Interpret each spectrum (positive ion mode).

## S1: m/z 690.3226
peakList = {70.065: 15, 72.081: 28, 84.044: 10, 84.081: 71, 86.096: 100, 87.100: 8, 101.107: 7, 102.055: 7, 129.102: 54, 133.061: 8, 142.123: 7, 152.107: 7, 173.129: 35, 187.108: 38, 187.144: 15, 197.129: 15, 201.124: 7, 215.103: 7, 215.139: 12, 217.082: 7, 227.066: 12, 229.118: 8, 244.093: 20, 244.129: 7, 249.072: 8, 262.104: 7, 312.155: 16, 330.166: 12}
Small ions: 173.129 C8H17N2O2+, 129.102 C6H13N2O+, 86.096 C5H12N+, 84.081 C5H10N+, 72.081 C4H10N+. Often a marker: 86.096 (leucine or isoleucine immonium), 84.081 (lysine or pipecolate immonium); isomers are possible. It comes off at 1.0 min.

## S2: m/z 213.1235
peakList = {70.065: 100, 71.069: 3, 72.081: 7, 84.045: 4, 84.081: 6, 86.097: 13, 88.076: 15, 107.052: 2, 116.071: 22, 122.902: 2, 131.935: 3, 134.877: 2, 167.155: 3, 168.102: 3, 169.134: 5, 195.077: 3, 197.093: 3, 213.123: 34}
Main product ions: 116.071 C5H10NO2+, 88.076 C4H10NO+, 86.097 C5H12N+, 84.081 C5H10N+, 72.081 C4H10N+, 70.065 C4H8N+. Likely Pro-Pro, O=C(O)C1CCCN1C(=O)C1CCCN1 or a close isomer (C10H16N2O3, [M+H]+). Likely class: Carboxylic acids and derivatives. Confidence 0.71. It comes off at 1.5 min.
Candidates for C10H16N2O3 [M+H]+, with the chance of each: 0.71 Pro-Pro, O=C(O)C1CCCN1C(=O)C1CCCN1 | 0.29 something else

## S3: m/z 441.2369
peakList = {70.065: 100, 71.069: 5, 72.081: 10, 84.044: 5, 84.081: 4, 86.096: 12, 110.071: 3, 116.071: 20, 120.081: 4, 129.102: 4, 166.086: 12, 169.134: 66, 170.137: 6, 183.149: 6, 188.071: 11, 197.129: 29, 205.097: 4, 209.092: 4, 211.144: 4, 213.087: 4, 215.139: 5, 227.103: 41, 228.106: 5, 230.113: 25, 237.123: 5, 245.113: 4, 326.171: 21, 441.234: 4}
Small ions: 169.134 C9H17N2O+, 116.071 C5H10NO2+, 86.096 C5H12N+, 72.081 C4H10N+, 70.065 C4H8N+. Often a marker: 70.065 (proline immonium); isomers are possible. It comes off at 1.0 min.

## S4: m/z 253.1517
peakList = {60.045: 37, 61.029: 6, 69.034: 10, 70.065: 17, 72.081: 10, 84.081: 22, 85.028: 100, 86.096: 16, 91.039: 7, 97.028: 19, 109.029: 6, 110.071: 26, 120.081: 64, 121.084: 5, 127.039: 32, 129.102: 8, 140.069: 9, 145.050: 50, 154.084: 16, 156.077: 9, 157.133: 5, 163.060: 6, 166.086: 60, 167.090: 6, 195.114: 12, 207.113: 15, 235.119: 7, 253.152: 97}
Small ions: 86.096 C5H12N+, 85.028 C4H5O2+, 84.081 C5H10N+, 70.065 C4H8N+, 60.045 C2H6NO+. Often a marker: 86.096 (leucine or isoleucine immonium), 84.081 (lysine or pipecolate immonium), 70.065 (proline immonium); isomers are possible. It comes off at 1.0 min.

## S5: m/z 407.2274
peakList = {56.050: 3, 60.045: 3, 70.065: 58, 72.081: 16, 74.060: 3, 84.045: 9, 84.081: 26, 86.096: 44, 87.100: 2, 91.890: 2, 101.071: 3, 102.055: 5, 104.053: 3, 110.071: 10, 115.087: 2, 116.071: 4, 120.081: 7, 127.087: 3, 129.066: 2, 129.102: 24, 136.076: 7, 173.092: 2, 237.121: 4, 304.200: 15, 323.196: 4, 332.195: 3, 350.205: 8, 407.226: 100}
Small ions: 129.102 C6H13N2O+, 86.096 C5H12N+, 84.081 C5H10N+, 72.081 C4H10N+, 70.065 C4H8N+. Often a marker: 86.096 (leucine or isoleucine immonium), 84.081 (lysine or pipecolate immonium), 70.065 (proline immonium); isomers are possible. It comes off at 2.0 min.

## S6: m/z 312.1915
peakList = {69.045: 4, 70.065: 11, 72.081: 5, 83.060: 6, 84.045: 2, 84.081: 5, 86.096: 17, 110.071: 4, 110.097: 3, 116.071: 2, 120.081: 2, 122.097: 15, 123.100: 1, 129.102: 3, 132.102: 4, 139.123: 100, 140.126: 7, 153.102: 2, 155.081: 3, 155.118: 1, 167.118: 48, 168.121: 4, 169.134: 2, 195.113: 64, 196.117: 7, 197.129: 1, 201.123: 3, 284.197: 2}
Tentative formulas, best first: C15H26N3O4+ (score 0.66, explains 88%). If right, neutral C15H25N3O4, [M+H]+. If C15H26N3O4+: assigned ions: 195.113 C10H15N2O2+, 167.118 C9H15N2O+, 139.123 C8H15N2+. It comes off at 2.3 min.

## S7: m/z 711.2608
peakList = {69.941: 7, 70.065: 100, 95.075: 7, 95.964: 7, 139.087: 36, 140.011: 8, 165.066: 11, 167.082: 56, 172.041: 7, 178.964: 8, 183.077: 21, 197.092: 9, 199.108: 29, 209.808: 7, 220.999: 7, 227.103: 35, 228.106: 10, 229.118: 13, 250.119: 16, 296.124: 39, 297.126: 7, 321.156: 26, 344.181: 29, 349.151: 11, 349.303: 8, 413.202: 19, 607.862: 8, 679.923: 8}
Small ions: 167.082 C8H11N2O2+, 165.066 C8H9N2O2+, 139.087 C7H11N2O+, 70.065 C4H8N+. Often a marker: 70.065 (proline immonium); isomers are possible. It comes off at 1.4 min.

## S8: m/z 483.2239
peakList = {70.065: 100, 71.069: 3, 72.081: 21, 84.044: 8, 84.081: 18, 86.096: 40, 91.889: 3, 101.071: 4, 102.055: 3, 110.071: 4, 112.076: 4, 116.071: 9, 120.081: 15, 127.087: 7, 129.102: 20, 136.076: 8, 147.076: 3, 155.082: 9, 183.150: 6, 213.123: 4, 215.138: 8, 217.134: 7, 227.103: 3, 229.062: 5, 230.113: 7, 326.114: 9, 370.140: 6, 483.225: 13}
Ion C20H36N4NaO6S+, likely [M+Na]+ of C20H36N4O6S; structure open. Likely class: Carboxylic acids and derivatives. This ion alone may not settle the call. Confidence 0.83. It comes off at 2.6 min.

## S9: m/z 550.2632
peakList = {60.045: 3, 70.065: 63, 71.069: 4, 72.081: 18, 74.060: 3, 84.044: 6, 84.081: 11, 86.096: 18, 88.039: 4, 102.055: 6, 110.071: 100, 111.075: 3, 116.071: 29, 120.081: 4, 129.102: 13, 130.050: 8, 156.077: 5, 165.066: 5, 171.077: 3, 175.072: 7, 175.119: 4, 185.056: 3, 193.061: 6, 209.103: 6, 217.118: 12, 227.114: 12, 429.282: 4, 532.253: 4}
Small ions: 116.071 C5H10NO2+, 110.071 C5H8N3+, 86.096 C5H12N+, 72.081 C4H10N+, 70.065 C4H8N+. Often a marker: 110.071 (histidine immonium), 86.096 (leucine or isoleucine immonium), 70.065 (proline immonium); isomers are possible. It comes off at 2.2 min.

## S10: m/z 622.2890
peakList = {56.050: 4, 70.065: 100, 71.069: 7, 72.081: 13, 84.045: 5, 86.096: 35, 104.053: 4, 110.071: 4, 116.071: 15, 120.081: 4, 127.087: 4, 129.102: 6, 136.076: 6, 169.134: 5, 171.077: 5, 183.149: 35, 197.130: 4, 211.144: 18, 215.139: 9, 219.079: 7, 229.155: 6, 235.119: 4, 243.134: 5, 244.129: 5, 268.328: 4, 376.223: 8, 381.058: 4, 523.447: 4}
Small ions: 129.102 C6H13N2O+, 116.071 C5H10NO2+, 86.096 C5H12N+, 72.081 C4H10N+, 70.065 C4H8N+. Often a marker: 86.096 (leucine or isoleucine immonium), 70.065 (proline immonium); isomers are possible. It comes off at 3.2 min.

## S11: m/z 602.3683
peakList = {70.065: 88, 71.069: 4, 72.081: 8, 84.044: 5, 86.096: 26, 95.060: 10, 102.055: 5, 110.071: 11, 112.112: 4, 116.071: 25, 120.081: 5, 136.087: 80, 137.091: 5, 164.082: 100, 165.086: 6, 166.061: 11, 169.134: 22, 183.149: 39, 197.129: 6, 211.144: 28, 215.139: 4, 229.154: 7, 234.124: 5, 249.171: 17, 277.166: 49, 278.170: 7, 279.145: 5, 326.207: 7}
Small ions: 169.134 C9H17N2O+, 136.087 C7H10N3+, 116.071 C5H10NO2+, 86.096 C5H12N+, 70.065 C4H8N+. Often a marker: 86.096 (leucine or isoleucine immonium), 70.065 (proline immonium); isomers are possible. It comes off at 3.0 min.

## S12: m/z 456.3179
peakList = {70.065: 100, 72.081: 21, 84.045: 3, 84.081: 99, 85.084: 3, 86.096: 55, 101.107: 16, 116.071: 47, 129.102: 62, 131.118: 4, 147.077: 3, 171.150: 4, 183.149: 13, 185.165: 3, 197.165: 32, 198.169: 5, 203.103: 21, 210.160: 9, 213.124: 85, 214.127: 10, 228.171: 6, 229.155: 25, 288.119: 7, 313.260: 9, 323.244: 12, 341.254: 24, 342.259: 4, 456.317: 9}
Main product ions: 213.124 C10H17N2O3+, 84.081 C5H10N+, 70.065 C4H8N+. Ion formula probably C22H42N5O5+. Confidence 0.51. It comes off at 1.5 min.

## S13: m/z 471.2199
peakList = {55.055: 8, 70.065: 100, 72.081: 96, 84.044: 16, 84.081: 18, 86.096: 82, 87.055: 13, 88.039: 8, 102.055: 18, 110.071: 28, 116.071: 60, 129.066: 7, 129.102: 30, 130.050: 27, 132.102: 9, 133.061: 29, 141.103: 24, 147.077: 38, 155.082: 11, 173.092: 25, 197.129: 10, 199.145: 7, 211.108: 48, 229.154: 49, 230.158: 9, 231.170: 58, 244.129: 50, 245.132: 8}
Small ions: 147.077 C5H11N2O3+, 116.071 C5H10NO2+, 86.096 C5H12N+, 72.081 C4H10N+, 70.065 C4H8N+. Often a marker: 86.096 (leucine or isoleucine immonium), 70.065 (proline immonium); isomers are possible. Tentative formulas, best first: C19H31N6O8+ (score 0.31, explains 100%). It comes off at 1.1 min.

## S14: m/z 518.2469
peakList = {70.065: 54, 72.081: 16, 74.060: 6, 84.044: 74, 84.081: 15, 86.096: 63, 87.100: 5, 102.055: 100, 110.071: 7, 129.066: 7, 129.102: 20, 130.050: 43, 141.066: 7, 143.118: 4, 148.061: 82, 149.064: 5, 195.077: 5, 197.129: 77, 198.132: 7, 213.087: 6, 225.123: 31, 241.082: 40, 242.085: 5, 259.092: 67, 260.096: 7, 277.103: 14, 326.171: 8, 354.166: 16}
Fragments: 197.129 C10H17N2O2+, 148.061 C5H10NO4+, 102.055 C4H8NO2+, 84.044 C4H6NO+. Ion C21H36N5O10+, likely [M+NH4]+ of C21H32N4O10; structure open. Confidence 0.88. It comes off at 2.3 min.
Candidates for C21H32N4O10 [M+NH4]+, with the chance of each: 0.13 CC(C)CC(NC(=O)C1CCC(=O)N1)C(=O)NC(CCC(=O)O)C(=O)NC(CCC(=O)O)C(=O)O (in silico) | 0.07 CCC(C)C(NC(=O)C1CCC(=O)N1)C(=O)NC(CCC(=O)O)C(=O)NC(CCC(=O)O)C(=O)O (in silico) | 0.80 something else

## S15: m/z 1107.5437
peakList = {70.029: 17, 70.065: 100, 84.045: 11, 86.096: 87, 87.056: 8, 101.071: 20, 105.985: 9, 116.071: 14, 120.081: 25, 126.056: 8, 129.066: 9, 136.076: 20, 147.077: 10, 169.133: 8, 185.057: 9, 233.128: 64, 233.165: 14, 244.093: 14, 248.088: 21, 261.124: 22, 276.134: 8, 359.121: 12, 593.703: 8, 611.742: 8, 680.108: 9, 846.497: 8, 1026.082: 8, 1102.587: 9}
Small ions: 136.076 C8H10NO+, 120.081 C8H10N+, 101.071 C4H9N2O+, 86.096 C5H12N+, 70.065 C4H8N+. Often a marker: 136.076 (tyrosine immonium), 120.081 (phenylalanine immonium), 86.096 (leucine or isoleucine immonium); isomers are possible. It comes off at 3.1 min.

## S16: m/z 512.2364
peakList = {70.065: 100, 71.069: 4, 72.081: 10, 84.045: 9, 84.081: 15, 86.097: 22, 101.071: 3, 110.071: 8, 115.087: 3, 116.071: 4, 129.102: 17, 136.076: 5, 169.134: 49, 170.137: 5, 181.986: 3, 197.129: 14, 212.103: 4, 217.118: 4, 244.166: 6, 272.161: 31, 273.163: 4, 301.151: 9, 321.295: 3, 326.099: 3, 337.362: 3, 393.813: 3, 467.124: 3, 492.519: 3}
Small ions: 169.134 C9H17N2O+, 129.102 C6H13N2O+, 86.097 C5H12N+, 84.081 C5H10N+, 70.065 C4H8N+. Often a marker: 86.097 (leucine or isoleucine immonium), 84.081 (lysine or pipecolate immonium), 70.065 (proline immonium); isomers are possible. It comes off at 1.9 min.

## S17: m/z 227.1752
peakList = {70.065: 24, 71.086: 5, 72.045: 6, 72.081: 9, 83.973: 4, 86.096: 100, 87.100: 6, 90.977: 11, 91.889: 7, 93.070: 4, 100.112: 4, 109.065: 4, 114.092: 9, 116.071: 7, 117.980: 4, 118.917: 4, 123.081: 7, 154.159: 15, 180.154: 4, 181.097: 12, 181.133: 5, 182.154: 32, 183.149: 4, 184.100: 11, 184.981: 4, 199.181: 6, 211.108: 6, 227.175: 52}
Losses from the precursor: CH3NO to 182.154. Ion C12H23N2O2+, likely [M+H]+ of C12H22N2O2; structure open. Likely class: Carboxylic acids and derivatives. A better scan would help confirm this. Confidence 0.93. It comes off at 3.3 min.
Candidates for C12H22N2O2 [M+H]+, with the chance of each: 0.46 Cyclo(L-leucyl-leucyl), CC(C)CC1NC(=O)C(CC(C)C)NC1=O | 0.04 Cyclo-(Leu-Ile), CCC(C)C1N=C(O)C(CC(C)C)N=C1O | 0.50 something else

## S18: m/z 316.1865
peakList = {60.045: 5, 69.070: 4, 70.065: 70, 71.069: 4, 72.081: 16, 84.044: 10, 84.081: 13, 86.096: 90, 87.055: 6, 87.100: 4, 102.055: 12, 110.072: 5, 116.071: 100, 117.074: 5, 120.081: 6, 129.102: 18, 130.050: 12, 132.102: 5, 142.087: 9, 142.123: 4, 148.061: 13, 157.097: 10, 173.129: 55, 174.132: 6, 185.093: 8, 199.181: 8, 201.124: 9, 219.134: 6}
Fragment formulas: 173.129 C8H17N2O2+, 129.102 C6H13N2O+, 116.071 C5H10NO2+, 86.096 C5H12N+, 72.081 C4H10N+, 70.065 C4H8N+. [M+H]+ of C14H25N3O5; a weak lead is Ser-Leu-Pro, CC(C)CC(NC(=O)C(N)CO)C(=O)N1CCCC1C(=O)O or something close to it. Likely class: Carboxylic acids and derivatives. Confidence 0.52. It comes off at 1.5 min.
Candidates for C14H25N3O5 [M+H]+, with the chance of each: 0.17 Ser-Ile-Pro, CCC(C)C(NC(=O)C(N)CO)C(=O)N1CCCC1C(=O)O | 0.05 Ser-Leu-Pro, CC(C)CC(NC(=O)C(N)CO)C(=O)N1CCCC1C(=O)O | 0.05 Ile-Ser-Pro, CCC(C)C(N)C(=O)NC(CO)C(=O)N1CCCC1C(=O)O | 0.73 something else

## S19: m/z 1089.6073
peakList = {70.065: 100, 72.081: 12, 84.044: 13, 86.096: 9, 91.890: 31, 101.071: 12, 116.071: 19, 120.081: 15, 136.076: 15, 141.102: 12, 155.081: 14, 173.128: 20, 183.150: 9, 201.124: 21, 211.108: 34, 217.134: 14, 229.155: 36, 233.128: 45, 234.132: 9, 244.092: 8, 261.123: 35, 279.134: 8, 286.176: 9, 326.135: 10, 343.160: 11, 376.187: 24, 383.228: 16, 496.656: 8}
Small ions: 173.128 C8H17N2O2+, 136.076 C8H10NO+, 120.081 C8H10N+, 116.071 C5H10NO2+, 70.065 C4H8N+. Often a marker: 136.076 (tyrosine immonium), 120.081 (phenylalanine immonium), 70.065 (proline immonium); isomers are possible. It comes off at 3.5 min.

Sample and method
Instrument: Q Exactive
This injection: run type: blank
Dataset: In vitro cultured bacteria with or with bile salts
Tags: Bile acids, Mono-culture
